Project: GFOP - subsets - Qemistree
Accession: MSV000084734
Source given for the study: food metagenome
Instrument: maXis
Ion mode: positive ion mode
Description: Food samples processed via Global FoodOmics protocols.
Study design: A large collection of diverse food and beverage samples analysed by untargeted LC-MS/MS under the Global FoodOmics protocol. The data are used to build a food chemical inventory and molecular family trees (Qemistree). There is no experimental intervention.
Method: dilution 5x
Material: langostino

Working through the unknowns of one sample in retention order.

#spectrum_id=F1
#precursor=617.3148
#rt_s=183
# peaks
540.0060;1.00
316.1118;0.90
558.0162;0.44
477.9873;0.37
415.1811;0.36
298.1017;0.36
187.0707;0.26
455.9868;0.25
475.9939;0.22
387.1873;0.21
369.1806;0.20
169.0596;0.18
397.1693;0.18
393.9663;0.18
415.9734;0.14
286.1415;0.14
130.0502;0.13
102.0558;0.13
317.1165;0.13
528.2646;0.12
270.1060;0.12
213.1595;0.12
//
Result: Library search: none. Formula: undetermined. Small ions: 130.0502 C5H8NO3+.

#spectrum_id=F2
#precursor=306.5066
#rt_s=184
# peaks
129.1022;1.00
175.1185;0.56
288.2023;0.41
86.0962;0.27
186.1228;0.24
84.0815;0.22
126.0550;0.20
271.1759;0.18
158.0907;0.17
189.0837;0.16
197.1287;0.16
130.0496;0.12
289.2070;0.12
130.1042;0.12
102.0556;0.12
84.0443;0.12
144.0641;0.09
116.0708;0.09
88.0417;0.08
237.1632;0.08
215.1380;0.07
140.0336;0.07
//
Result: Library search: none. Formula: undetermined. Small ions: 102.0556 C4H8NO2+, 86.0962 C5H12N+, 84.0815 C5H10N+, 84.0443 C4H6NO+. Often a marker: 86.0962 (leucine or isoleucine immonium), 84.0815 (lysine or pipecolate immonium); isomers are possible.

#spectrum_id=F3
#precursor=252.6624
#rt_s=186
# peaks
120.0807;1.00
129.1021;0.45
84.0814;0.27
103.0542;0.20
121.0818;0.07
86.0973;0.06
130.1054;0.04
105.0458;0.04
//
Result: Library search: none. Formula: undetermined.

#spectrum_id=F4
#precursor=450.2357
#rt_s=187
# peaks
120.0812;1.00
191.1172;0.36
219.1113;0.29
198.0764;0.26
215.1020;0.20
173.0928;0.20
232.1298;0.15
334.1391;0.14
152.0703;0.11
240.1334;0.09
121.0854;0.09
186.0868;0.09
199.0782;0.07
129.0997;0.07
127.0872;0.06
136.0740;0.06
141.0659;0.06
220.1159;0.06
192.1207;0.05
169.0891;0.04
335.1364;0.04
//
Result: Likely formula C21H31N5O6 ([M+H]+, ion C21H32N5O6+). Confidence 0.76.
Assigned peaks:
- 120.0812 C8H10N+
- 127.0872 C6H11N2O+
- 141.0659 C6H9N2O2+
- 152.0703 C8H10NO2+
- 173.0928 C7H13N2O3+
- 186.0868 C7H12N3O3+
- 191.1172 C11H15N2O+
- 215.1020 C9H15N2O4+
- 219.1113 C10H13N5O+•
- 232.1298 C9H18N3O4+
- 240.1334 C11H18N3O3+
- 334.1391 C16H20N3O5+

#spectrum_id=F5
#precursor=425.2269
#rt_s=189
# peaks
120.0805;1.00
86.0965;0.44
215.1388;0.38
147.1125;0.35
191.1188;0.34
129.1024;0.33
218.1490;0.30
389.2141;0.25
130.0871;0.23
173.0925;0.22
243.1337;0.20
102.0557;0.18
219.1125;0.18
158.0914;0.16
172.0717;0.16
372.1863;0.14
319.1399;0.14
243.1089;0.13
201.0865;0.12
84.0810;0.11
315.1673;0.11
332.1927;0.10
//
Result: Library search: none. Formula: undetermined. Small ions: 172.0717 C6H10N3O3+, 147.1125 C6H15N2O2+, 129.1024 C6H13N2O+, 120.0805 C8H10N+, 86.0965 C5H12N+, 84.0810 C5H10N+. Often a marker: 120.0805 (phenylalanine immonium), 86.0965 (leucine or isoleucine immonium); isomers are possible.

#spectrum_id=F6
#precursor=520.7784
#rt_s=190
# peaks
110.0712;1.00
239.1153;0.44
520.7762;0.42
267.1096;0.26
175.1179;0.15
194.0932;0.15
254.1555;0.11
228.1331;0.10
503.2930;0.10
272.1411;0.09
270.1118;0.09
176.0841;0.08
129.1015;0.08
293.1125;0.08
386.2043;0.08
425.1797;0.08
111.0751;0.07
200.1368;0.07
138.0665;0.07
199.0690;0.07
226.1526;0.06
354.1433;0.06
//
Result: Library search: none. Formula: undetermined. Small ions: 110.0712 C5H8N3+. Often a marker: 110.0712 (histidine immonium); isomers are possible.

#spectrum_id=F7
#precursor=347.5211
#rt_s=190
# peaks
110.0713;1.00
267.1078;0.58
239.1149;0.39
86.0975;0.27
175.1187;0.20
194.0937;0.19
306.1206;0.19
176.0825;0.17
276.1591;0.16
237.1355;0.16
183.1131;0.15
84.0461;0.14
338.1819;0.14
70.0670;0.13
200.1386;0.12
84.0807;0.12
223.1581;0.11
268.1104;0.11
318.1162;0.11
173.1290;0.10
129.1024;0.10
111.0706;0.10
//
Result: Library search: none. Formula: undetermined. Small ions: 129.1024 C6H13N2O+, 110.0713 C5H8N3+, 84.0807 C5H10N+. Often a marker: 110.0713 (histidine immonium); isomers are possible.

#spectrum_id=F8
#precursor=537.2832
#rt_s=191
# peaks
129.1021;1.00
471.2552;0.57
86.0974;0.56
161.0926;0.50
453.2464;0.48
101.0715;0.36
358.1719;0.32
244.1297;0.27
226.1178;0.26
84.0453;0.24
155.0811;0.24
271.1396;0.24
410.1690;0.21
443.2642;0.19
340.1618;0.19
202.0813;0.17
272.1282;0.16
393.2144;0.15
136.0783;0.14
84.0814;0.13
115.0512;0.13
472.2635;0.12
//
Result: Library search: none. Formula: undetermined. Small ions: 129.1021 C6H13N2O+, 101.0715 C4H9N2O+, 84.0814 C5H10N+.

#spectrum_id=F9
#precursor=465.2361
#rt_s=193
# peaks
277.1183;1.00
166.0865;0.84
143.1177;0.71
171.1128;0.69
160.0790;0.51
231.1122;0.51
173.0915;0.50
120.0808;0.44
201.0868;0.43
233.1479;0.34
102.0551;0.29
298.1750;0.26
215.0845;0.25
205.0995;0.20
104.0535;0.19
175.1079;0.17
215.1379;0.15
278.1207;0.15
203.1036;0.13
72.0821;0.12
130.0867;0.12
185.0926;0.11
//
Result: Likely formula C22H32N4O7 ([M+H]+, ion C22H33N4O7+). Confidence 0.75.
Assigned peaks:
- 102.0551 C4H8NO2+
- 120.0808 C8H10N+
- 130.0867 C6H12NO2+
- 143.1177 C7H15N2O+
- 166.0865 C9H12NO2+
- 171.1128 C8H15N2O2+
- 173.0915 C7H13N2O3+
- 175.1079 C7H15N2O3+
- 185.0926 C8H13N2O3+
- 201.0868 C8H13N2O4+
- 203.1036 C8H15N2O4+
- 215.0845 C17H11+
- 215.1379 C10H19N2O3+
- 231.1122 C13H15N2O2+
- 277.1183 C14H17N2O4+
- 298.1750 C14H24N3O4+

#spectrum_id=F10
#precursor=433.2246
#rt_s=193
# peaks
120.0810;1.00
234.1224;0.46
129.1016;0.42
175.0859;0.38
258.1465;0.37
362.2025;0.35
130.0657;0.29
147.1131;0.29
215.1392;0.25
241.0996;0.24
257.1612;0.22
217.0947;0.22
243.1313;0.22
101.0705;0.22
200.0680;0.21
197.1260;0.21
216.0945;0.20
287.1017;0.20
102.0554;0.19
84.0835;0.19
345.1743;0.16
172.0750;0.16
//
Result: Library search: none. Formula: undetermined. Small ions: 147.1131 C6H15N2O2+, 130.0657 C9H8N+, 120.0810 C8H10N+, 102.0554 C4H8NO2+, 101.0705 C4H9N2O+. Often a marker: 130.0657 (indole methylene), 120.0810 (phenylalanine immonium); isomers are possible.

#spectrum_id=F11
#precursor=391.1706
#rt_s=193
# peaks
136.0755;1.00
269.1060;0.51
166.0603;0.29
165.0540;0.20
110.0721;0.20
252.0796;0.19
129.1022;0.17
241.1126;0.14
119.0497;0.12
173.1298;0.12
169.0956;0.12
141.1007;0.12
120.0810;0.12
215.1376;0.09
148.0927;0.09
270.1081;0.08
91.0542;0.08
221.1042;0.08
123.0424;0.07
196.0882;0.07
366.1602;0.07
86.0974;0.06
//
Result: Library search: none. Formula: undetermined. Small ions: 136.0755 C8H10NO+, 129.1022 C6H13N2O+, 120.0810 C8H10N+, 91.0542 C7H7+. Often a marker: 136.0755 (tyrosine immonium); isomers are possible.

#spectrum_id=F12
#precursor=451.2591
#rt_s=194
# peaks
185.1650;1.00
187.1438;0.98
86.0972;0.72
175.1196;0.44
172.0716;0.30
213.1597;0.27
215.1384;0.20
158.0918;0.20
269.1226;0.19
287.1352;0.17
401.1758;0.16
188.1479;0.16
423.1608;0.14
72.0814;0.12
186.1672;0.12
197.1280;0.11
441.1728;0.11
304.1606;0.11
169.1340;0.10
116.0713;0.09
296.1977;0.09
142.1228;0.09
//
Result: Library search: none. Tentative formulas, best first: C19H39N4O6S+ 0.10. Small ions: 172.0716 C6H10N3O3+, 169.1340 C9H17N2O+, 158.0918 C6H12N3O2+, 142.1228 C8H16NO+, 116.0713 C5H10NO2+, 86.0972 C5H12N+, 72.0814 C4H10N+. Often a marker: 86.0972 (leucine or isoleucine immonium); isomers are possible.

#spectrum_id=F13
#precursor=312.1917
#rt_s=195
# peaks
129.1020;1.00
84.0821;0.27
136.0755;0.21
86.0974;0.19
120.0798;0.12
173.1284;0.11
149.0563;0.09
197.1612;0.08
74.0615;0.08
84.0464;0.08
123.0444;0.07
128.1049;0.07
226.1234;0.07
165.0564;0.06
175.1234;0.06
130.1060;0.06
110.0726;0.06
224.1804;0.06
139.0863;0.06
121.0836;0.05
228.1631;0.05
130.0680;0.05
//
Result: Ion formula probably C15H26N3O4+. Confidence 0.63.
Assigned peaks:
- 86.0974 C5H12N+
- 120.0798 C8H10N+
- 123.0444 C7H7O2+
- 129.1020 C6H13N2O+
- 136.0755 C8H10NO+
- 139.0863 C7H11N2O+
- 149.0563 C4H9N2O4+
- 173.1284 C8H17N2O2+
- 175.1234 C11H15N2+

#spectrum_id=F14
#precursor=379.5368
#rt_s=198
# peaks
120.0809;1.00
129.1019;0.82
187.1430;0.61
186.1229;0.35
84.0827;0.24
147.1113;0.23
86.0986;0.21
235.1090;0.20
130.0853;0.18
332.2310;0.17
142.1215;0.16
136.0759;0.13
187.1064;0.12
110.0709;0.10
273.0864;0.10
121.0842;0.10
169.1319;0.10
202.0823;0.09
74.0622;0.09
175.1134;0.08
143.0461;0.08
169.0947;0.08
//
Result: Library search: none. Formula: undetermined. Small ions: 136.0759 C8H10NO+, 120.0809 C8H10N+, 110.0709 C5H8N3+. Often a marker: 120.0809 (phenylalanine immonium); isomers are possible.

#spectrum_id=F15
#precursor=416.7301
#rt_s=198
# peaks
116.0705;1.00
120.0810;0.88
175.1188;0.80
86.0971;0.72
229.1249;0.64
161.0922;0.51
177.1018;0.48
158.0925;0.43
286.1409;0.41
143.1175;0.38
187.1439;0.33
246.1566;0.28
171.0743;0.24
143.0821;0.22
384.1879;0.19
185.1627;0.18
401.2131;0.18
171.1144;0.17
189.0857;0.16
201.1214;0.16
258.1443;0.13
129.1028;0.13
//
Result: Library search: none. Formula: undetermined. Small ions: 161.0922 C6H13N2O3+, 158.0925 C6H12N3O2+, 129.1028 C6H13N2O+, 120.0810 C8H10N+, 116.0705 C5H10NO2+, 86.0971 C5H12N+. Often a marker: 120.0810 (phenylalanine immonium), 86.0971 (leucine or isoleucine immonium); isomers are possible.

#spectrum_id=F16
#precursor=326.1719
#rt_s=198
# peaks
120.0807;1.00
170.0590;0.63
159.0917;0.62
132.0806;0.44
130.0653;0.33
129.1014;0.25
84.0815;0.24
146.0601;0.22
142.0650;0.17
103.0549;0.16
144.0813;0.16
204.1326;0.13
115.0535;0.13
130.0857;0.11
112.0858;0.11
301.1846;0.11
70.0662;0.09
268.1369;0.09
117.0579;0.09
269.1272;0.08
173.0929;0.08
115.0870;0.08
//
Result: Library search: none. Formula: undetermined. Small ions: 159.0917 C10H11N2+, 144.0813 C10H10N+, 142.0650 C10H8N+, 132.0806 C9H10N+, 130.0653 C9H8N+, 120.0807 C8H10N+, 115.0870 C5H11N2O+, 115.0535 C9H7+, 103.0549 C8H7+, 84.0815 C5H10N+. Often a marker: 159.0917 (tryptophan immonium), 130.0653 (indole methylene), 120.0807 (phenylalanine immonium); isomers are possible.

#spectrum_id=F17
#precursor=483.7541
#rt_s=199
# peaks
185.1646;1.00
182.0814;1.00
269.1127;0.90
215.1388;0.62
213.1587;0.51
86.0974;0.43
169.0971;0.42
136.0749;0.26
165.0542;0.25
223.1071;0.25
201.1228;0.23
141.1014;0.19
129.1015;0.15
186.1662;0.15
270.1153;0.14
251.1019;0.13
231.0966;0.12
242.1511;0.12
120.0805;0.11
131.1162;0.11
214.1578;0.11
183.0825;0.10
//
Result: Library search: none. Formula: undetermined. Small ions: 169.0971 C8H13N2O2+, 120.0805 C8H10N+.

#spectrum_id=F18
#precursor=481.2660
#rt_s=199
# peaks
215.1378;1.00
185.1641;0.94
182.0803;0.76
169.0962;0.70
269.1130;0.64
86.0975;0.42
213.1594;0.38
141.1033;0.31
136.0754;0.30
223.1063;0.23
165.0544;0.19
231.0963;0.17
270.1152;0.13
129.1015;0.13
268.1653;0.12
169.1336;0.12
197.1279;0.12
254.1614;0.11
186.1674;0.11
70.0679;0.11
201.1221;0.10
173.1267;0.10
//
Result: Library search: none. Formula: undetermined. Small ions: 169.1336 C9H17N2O+.

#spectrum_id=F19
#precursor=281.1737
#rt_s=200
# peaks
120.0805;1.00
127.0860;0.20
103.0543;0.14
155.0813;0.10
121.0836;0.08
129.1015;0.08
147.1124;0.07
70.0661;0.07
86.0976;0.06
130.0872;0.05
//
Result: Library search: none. Formula: undetermined. Small ions: 147.1124 C6H15N2O2+, 120.0805 C8H10N+, 103.0543 C8H7+. Often a marker: 120.0805 (phenylalanine immonium); isomers are possible.

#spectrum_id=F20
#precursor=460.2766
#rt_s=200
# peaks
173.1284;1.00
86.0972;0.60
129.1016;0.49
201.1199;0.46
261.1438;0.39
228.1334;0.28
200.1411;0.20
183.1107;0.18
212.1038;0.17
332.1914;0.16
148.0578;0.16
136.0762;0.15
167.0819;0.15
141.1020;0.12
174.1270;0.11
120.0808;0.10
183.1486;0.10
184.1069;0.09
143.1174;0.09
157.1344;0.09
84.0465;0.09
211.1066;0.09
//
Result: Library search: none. Formula: undetermined. Small ions: 174.1270 C12H16N+, 173.1284 C8H17N2O2+, 136.0762 C8H10NO+, 120.0808 C8H10N+. Often a marker: 136.0762 (tyrosine immonium); isomers are possible.

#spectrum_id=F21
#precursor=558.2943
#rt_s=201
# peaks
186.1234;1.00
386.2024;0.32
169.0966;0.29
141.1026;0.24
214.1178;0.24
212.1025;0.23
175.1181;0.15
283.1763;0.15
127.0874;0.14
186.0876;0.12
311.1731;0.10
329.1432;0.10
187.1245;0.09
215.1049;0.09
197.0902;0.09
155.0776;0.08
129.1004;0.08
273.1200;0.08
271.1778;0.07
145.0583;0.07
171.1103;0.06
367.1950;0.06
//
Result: Ion formula probably C28H40N5O7+. The call may need more than this one scan. Confidence 0.57.
Assigned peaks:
- 127.0874 C6H11N2O+
- 141.1026 C7H13N2O+
- 169.0966 C8H13N2O2+
- 175.1181 C6H15N4O2+
- 186.0876 C7H12N3O3+
- 186.1234 C8H16N3O2+
- 212.1025 C9H14N3O3+
- 214.1178 C9H16N3O3+
- 273.1200 C10H17N4O5+
- 386.2024 C16H28N5O6+

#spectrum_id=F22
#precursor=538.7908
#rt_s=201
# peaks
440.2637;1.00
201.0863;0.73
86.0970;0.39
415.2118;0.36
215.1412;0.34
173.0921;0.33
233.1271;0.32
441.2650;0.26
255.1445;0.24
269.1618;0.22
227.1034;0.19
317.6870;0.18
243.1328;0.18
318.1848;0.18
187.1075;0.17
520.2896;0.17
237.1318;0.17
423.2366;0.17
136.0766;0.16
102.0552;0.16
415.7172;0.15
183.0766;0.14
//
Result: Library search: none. Formula: undetermined. Small ions: 173.0921 C7H13N2O3+, 102.0552 C4H8NO2+, 86.0970 C5H12N+. Often a marker: 86.0970 (leucine or isoleucine immonium); isomers are possible.
